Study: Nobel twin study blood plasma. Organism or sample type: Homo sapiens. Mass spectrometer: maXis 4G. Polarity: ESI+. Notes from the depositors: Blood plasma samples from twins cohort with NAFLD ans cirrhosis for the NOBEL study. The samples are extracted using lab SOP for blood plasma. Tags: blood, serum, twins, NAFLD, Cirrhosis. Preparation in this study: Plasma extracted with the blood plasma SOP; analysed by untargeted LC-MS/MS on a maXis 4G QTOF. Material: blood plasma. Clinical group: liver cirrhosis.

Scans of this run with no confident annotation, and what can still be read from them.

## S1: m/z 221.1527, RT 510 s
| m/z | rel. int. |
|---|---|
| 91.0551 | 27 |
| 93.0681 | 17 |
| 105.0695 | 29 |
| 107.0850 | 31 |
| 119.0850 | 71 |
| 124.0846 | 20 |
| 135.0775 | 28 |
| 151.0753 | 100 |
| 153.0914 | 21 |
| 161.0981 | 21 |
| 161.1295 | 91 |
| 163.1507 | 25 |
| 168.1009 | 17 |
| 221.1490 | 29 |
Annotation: Fragments with one fitting formula: 151.0753 C9H11O2+, 119.0850 C9H11+, 107.0850 C8H11+, 105.0695 C8H9+.

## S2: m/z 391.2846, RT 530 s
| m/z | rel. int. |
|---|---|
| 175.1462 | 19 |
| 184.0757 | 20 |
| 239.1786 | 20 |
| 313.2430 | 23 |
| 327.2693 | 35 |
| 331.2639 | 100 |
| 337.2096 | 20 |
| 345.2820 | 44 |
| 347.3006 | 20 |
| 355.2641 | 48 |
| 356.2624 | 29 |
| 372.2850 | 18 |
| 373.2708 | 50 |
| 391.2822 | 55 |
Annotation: Composition C24H39O4+; not identified further.

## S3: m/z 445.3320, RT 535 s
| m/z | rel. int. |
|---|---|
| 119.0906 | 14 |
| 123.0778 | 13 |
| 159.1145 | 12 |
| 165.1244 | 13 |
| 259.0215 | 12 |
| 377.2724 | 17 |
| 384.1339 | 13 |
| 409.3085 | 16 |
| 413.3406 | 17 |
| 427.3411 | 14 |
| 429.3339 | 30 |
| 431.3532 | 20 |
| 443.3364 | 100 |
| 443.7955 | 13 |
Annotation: Ion formula probably C28H45O4+. May be an in-source fragment. Much of the strong signal is not assigned to this ion.

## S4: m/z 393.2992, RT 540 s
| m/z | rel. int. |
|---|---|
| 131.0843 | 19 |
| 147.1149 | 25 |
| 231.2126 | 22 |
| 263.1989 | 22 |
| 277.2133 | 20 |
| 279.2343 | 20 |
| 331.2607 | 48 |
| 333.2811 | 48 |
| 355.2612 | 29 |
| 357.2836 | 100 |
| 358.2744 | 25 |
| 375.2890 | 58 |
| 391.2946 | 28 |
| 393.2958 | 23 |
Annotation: Ion formula probably C24H41O4+.

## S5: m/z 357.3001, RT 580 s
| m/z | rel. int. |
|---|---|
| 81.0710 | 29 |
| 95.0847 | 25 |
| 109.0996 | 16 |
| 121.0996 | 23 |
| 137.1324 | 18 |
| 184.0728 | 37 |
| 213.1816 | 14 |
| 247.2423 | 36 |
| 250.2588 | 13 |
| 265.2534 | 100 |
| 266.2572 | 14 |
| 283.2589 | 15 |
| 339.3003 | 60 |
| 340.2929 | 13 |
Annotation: Fragments with one fitting formula: 137.1324 C10H17+.

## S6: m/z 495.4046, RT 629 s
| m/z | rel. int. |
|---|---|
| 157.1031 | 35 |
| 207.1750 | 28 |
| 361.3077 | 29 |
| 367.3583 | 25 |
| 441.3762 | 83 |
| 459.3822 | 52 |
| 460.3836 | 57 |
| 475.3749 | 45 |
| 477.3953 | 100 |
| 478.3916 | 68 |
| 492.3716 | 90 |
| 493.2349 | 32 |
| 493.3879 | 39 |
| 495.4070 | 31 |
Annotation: Ion formula probably C30H55O5+. Much of the strong signal is not assigned to this ion.

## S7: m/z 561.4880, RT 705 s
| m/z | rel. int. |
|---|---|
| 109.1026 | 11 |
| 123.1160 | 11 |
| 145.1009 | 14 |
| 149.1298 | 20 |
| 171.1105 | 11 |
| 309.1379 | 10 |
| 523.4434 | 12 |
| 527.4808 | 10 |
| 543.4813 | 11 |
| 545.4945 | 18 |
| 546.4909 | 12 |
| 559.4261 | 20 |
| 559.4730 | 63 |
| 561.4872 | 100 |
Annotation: Composition C36H65O4+; not identified further.

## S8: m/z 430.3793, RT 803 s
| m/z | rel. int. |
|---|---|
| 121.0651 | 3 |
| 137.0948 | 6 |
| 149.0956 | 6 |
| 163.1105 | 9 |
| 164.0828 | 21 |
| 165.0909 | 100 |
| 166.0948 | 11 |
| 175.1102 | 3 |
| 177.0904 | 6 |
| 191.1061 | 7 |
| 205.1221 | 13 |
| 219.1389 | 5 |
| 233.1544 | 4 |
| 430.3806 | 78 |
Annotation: Fragments with one fitting formula: 165.0909 C10H13O2+, 149.0956 C10H13O+.

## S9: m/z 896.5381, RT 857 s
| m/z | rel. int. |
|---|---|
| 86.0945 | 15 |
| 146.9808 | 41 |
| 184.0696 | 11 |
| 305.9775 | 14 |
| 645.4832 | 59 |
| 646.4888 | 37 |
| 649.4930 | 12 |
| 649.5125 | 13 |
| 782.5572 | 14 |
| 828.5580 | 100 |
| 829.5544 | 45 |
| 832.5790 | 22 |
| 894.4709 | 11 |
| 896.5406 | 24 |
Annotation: Ion formula probably C49H80NNaO10P+. Another ion of the same compound would help confirm this.

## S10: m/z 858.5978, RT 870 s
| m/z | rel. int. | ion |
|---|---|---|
| 125.0024 | 10 |  |
| 146.9817 | 34 | C2H5NaO4P+ |
| 184.0728 | 93 |  |
| 193.1059 | 11 | C8H17O5+ |
| 198.1277 | 12 | C14H16N+ |
| 675.5418 | 18 |  |
| 677.5541 | 12 |  |
| 760.5992 | 15 | C46H83NO5P+ (loss of C2H3NaO3) |
| 761.5979 | 12 |  |
| 798.5289 | 10 |  |
| 854.5486 | 13 |  |
| 855.5744 | 19 |  |
| 856.5996 | 38 |  |
| 858.6007 | 100 | C48H86NNaO8P+ (precursor) |
Annotation: Ion formula probably C48H86NNaO8P+.

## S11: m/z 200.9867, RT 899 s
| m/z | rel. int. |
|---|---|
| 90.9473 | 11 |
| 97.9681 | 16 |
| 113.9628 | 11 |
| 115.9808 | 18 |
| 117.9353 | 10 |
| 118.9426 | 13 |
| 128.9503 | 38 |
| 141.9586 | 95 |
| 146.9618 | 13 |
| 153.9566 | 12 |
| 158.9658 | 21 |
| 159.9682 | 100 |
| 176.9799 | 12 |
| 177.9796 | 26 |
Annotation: Reads as inorganic or metal-containing ion.
